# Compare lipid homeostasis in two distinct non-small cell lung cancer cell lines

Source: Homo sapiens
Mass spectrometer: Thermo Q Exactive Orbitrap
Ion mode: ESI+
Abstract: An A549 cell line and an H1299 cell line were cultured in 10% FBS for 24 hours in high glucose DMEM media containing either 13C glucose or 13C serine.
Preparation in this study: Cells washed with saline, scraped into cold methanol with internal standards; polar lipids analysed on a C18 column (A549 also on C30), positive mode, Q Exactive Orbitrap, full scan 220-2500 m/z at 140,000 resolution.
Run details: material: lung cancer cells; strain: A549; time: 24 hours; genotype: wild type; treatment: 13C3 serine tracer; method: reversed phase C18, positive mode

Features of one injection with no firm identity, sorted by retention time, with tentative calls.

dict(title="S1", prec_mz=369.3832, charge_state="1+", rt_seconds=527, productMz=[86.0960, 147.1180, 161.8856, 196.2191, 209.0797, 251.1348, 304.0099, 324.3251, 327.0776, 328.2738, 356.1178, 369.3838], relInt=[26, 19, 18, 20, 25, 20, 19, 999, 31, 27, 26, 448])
[M+H]+ of C23H48N2O; probably Stearamidopropyl dimethylamine, CCCCCCCCCCCCCCCCCC(=O)NCCCN(C)C or a near isomer. Class: Fatty Acyls. Confidence 0.81.
Candidates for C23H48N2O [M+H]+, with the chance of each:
Stearamidopropyl dimethylamine, CCCCCCCCCCCCCCCCCC(=O)NCCCN(C)C, p=81%
not listed, p=19%
Peaks:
324.3251 C21H42NO+ loss of C2H7N
369.3838 C23H49N2O+ (precursor)

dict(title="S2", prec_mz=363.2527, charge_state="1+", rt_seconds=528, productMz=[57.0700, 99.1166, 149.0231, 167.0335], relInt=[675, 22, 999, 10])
[M+H]+ of C22H34O4; a weak lead is Diheptyl phthalate, CCCCCCCOC(=O)c1ccccc1C(=O)OCCCCCCC or something close to it. Class: Benzene and substituted derivatives. Confidence 0.65.
Candidates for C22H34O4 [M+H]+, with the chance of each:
Diisoheptyl phthalate, CC(C)CCCCOC(=O)c1ccccc1C(=O)OCCCCC(C)C, p=30%
Diheptyl phthalate, CCCCCCCOC(=O)c1ccccc1C(=O)OCCCCCCC, p=13%
bis(4,4-dimethylpentyl) benzene-1,2-dicarboxylate, CC(C)(C)CCCOC(=O)c1ccccc1C(=O)OCCCC(C)(C)C, p=8%
bis(2-ethylpentyl) benzene-1,2-dicarboxylate, CCCC(CC)COC(=O)c1ccccc1C(=O)OCC(CC)CCC, p=5%
bis(4-methylhexyl) benzene-1,2-dicarboxylate, CCC(C)CCCOC(=O)c1ccccc1C(=O)OCCCC(C)CC, p=5%
not listed, p=39%
Peaks:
57.0700 C4H9+
149.0231 C8H5O3+

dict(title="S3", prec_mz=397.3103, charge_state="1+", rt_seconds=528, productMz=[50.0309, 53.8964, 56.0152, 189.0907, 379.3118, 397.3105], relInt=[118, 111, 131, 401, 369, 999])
Tentative composition C27H41O2+.

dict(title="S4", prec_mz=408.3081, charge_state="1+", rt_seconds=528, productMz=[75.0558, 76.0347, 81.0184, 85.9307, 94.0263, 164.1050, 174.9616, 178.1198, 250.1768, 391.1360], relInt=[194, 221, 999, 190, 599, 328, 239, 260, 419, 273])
Candidate ion formulas, none certain: C22H43NNaO4+ (50% of fragment height). Small ions: 75.0558 C2H7N2O+.

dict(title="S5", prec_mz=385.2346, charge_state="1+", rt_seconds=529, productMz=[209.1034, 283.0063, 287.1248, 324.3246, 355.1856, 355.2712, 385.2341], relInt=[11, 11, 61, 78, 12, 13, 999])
Likely formula C22H34O4 ([M+Na]+, ion C22H34NaO4+).

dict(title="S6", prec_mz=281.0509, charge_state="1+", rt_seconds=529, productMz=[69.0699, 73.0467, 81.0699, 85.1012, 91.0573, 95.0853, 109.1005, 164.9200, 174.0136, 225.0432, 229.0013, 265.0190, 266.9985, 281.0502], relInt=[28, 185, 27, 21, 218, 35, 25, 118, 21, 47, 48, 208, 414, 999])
Reads as siloxane background ion. Confidence 0.95.

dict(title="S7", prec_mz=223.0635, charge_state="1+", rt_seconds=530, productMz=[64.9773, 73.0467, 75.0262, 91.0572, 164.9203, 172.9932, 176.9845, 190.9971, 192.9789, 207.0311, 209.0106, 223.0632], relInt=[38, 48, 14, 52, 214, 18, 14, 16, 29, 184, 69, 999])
Reads as siloxane background ion. Confidence 0.95.

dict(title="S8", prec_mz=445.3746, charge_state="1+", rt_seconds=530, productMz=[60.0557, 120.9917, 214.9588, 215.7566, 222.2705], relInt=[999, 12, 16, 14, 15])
Candidate ion formulas, none certain: C23H49N4O4+ (75% of fragment height).

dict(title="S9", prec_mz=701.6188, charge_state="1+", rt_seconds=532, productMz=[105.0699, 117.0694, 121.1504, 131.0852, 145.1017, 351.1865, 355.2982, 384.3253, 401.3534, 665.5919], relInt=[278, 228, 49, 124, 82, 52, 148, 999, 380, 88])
Tentative composition C44H81N2O4+. Class: Fatty Acyls. Confidence 0.67.
Candidates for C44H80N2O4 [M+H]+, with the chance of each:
CCCCCCC(O)CCCCCCCCCCC(=O)NCc1cccc(CNC(=O)CCCCCCCCCCC(O)CCCCCC)c1, p=33%
not listed, p=67%
Peaks:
105.0699 C8H9+
117.0694 C9H9+
131.0852 C10H11+
145.1017 C11H13+
355.2982 C25H39O+
384.3253 C26H42NO+
401.3534 C26H45N2O+

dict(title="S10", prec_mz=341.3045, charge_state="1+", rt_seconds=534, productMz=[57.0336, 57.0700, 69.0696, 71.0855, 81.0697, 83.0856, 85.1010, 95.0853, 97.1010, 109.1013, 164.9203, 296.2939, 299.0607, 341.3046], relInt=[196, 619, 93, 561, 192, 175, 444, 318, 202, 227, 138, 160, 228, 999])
Probably MG 18:0, C21H42O4, as [M+H-H2O]+. Confidence 0.90.
Peaks:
57.0336 C3H5O+
57.0700 C4H9+
69.0696 C5H9+
71.0855 C5H11+
81.0697 C6H9+
83.0856 C6H11+
85.1010 C6H13+
95.0853 C7H11+
97.1010 C7H13+
109.1013 C8H13+
341.3046 C21H41O3+ (precursor)

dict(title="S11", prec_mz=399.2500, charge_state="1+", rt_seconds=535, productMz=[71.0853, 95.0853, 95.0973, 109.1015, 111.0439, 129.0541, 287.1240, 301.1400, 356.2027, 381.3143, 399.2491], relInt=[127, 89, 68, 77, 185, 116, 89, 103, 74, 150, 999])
[M+Na]+ of C23H36O4; a weak lead is 1-O-heptyl 2-O-(6-methylheptyl) benzene-1,2-dicarboxylate, CCCCCCCOC(=O)c1ccccc1C(=O)OCCCCCC(C)C or something close to it. Class: Benzene and substituted derivatives. This ion alone may not settle the call. Confidence 0.51.
Peaks:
71.0853 C5H11+
95.0853 C7H11+
109.1015 C8H13+
111.0439 C6H7O2+
129.0541 C6H9O3+
287.1240 C15H20NaO4+
301.1400 C16H22NaO4+ loss of C7H14
399.2491 C23H36NaO4+ (precursor)

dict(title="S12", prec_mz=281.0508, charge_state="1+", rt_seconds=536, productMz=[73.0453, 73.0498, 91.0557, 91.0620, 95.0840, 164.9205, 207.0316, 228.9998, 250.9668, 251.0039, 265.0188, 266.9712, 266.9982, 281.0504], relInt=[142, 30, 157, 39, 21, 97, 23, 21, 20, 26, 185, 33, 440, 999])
Reads as siloxane background ion. Confidence 0.95.

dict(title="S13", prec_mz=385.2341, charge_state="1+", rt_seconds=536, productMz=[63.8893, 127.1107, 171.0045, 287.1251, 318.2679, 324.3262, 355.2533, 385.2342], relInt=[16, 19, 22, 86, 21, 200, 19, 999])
Likely formula C22H34O4 ([M+Na]+, ion C22H34NaO4+).

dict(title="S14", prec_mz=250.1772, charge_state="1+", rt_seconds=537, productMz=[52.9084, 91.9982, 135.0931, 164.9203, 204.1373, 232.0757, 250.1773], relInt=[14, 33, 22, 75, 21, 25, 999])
The ion is C13H25NNaO2+. This ion alone may not settle the call.

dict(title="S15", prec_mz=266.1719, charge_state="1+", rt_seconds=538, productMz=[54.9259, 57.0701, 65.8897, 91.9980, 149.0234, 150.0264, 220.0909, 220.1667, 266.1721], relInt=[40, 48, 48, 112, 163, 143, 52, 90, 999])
The ion is C13H25NNaO3+. This ion alone may not settle the call.

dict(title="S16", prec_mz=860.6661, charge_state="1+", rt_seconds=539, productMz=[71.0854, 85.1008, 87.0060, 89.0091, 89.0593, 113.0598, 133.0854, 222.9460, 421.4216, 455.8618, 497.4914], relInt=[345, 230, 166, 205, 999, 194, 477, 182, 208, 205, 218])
[M+NH4]+ of C44H90O14; a weak lead is CCCCCCCCCCCCCCCCCCOCCOCCOCCOCCOCCOCCOCCOCCOCCOCCOCCOCCOCCO or something close to it. Confidence 0.60.
Candidates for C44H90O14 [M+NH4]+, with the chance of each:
CCCCCCCCCCCCCCCCCCOCCOCCOCCOCCOCCOCCOCCOCCOCCOCCOCCOCCOCCO, p=60%
not listed, p=40%
Peaks:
71.0854 C5H11+
85.1008 C6H13+
89.0593 C4H9O2+
113.0598 C6H9O2+
133.0854 C6H13O3+

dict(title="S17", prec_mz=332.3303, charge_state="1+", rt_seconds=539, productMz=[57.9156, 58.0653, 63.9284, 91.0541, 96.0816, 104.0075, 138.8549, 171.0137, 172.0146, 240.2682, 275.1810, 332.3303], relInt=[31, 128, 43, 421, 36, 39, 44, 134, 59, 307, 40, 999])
[M]+ of C23H42N; a weak lead is Benzyl-dimethyl-tetradecylammonium, CCCCCCCCCCCCCC[N+](C)(C)Cc1ccccc1 or something close to it. Class: Benzene and substituted derivatives. Confidence 0.60.
Candidates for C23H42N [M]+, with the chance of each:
Benzyl-dimethyl-tetradecylammonium, CCCCCCCCCCCCCC[N+](C)(C)Cc1ccccc1, p=60%
not listed, p=40%
Peaks:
58.0653 C3H8N+
91.0541 C7H7+
96.0816 C6H10N+
240.2682 C16H34N+ loss of C7H8
332.3303 C23H42N+ (precursor)

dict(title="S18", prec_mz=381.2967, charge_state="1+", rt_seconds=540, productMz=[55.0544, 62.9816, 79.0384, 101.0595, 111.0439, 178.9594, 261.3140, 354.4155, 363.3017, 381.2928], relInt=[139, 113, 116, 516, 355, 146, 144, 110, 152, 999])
Small ions: 111.0439 C6H7O2+, 101.0595 C5H9O2+, 79.0384 C2H7O3+, 55.0544 C4H7+.

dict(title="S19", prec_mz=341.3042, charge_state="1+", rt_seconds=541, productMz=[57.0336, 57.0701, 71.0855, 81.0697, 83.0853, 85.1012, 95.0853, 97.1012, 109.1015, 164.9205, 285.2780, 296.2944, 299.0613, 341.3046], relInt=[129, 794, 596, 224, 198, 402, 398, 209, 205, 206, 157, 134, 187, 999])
Probably MG 18:0, C21H42O4, as [M+H-H2O]+. Confidence 0.89.
Peaks:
57.0336 C3H5O+
57.0701 C4H9+
71.0855 C5H11+
81.0697 C6H9+
83.0853 C6H11+
85.1012 C6H13+
95.0853 C7H11+
97.1012 C7H13+
109.1015 C8H13+
285.2780 C18H37O2+ loss of C3H4O
341.3046 C21H41O3+ (precursor)

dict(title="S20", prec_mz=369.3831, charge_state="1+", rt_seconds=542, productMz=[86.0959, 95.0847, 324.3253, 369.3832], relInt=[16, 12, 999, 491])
[M+H]+ of C23H48N2O; probably Stearamidopropyl dimethylamine, CCCCCCCCCCCCCCCCCC(=O)NCCCN(C)C or a near isomer. Class: Fatty Acyls. Confidence 0.81.
Candidates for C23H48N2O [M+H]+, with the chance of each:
Stearamidopropyl dimethylamine, CCCCCCCCCCCCCCCCCC(=O)NCCCN(C)C, p=81%
not listed, p=19%
Peaks:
324.3253 C21H42NO+ loss of C2H7N
369.3832 C23H49N2O+ (precursor)

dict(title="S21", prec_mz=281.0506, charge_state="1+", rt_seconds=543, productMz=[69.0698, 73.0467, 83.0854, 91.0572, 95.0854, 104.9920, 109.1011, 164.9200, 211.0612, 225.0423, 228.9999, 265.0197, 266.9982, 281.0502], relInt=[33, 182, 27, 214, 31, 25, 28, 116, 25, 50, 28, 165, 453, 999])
Reads as siloxane background ion. Confidence 0.95.

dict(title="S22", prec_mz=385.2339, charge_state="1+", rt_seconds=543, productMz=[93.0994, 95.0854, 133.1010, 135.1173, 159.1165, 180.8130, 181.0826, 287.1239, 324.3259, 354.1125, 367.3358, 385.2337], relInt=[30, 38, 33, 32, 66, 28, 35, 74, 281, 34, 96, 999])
Tentative composition C22H34NaO4+.

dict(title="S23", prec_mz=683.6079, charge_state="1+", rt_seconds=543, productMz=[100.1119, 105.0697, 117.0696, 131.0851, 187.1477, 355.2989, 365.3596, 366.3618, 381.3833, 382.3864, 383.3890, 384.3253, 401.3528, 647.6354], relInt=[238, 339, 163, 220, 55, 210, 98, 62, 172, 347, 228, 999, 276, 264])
Small ions: 131.0851 C10H11+, 117.0696 C9H9+, 105.0697 C8H9+, 100.1119 C6H14N+.

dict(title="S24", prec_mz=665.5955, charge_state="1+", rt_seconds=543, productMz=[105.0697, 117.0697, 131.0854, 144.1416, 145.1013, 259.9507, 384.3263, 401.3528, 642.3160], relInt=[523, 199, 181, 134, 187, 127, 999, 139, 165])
Candidate ion formulas, none certain: C44H77N2O2+ (75% of fragment height). Small ions: 145.1013 C11H13+, 131.0854 C10H11+, 117.0697 C9H9+, 105.0697 C8H9+.

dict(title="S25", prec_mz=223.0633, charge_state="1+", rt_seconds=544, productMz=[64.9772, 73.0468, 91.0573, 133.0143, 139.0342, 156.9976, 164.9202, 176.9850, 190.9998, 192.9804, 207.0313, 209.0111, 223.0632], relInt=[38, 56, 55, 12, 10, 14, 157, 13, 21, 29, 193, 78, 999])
Reads as siloxane background ion. Confidence 0.95.

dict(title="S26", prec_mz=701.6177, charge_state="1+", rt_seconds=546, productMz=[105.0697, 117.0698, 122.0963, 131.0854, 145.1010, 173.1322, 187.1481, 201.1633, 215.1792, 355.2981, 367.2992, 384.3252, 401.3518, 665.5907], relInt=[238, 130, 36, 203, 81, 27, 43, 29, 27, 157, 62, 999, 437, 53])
Tentative composition C44H81N2O4+. Class: Fatty Acyls. Confidence 0.67.
Candidates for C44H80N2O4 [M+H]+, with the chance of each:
CCCCCCC(O)CCCCCCCCCCC(=O)NCc1cccc(CNC(=O)CCCCCCCCCCC(O)CCCCCC)c1, p=33%
not listed, p=67%
Peaks:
105.0697 C8H9+
117.0698 C9H9+
131.0854 C10H11+
145.1010 C11H13+
187.1481 C14H19+
355.2981 C25H39O+
367.2992 C26H39O+
384.3252 C26H42NO+
401.3518 C26H45N2O+

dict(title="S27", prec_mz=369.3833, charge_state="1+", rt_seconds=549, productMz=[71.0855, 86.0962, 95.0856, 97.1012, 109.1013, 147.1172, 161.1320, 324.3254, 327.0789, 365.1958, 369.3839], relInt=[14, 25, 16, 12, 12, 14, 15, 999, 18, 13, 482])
[M+H]+ of C23H48N2O; probably Stearamidopropyl dimethylamine, CCCCCCCCCCCCCCCCCC(=O)NCCCN(C)C or a near isomer. Class: Fatty Acyls. This scan alone may not settle the call. Confidence 0.77.
Candidates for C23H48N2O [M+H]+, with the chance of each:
Stearamidopropyl dimethylamine, CCCCCCCCCCCCCCCCCC(=O)NCCCN(C)C, p=77%
not listed, p=23%
Peaks:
324.3254 C21H42NO+ loss of C2H7N
369.3839 C23H49N2O+ (precursor)

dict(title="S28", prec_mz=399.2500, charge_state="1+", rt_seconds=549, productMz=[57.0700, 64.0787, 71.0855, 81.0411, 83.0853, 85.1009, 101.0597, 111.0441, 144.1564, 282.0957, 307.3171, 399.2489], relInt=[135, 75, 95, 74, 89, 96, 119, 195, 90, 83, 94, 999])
[M+Na]+ of C23H36O4; a weak lead is 1-O-heptyl 2-O-(6-methylheptyl) benzene-1,2-dicarboxylate, CCCCCCCOC(=O)c1ccccc1C(=O)OCCCCCC(C)C or something close to it. Class: Benzene and substituted derivatives. This ion alone may not settle the call. Confidence 0.51.
Peaks:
57.0700 C4H9+
71.0855 C5H11+
83.0853 C6H11+
85.1009 C6H13+
101.0597 C5H9O2+
111.0441 C6H7O2+
399.2489 C23H36NaO4+ (precursor)

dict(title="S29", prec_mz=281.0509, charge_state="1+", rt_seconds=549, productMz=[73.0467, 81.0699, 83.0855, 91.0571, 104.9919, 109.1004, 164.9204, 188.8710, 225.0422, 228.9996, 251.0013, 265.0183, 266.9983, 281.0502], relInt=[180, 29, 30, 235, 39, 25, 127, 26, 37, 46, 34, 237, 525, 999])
Reads as siloxane background ion. Confidence 0.95.
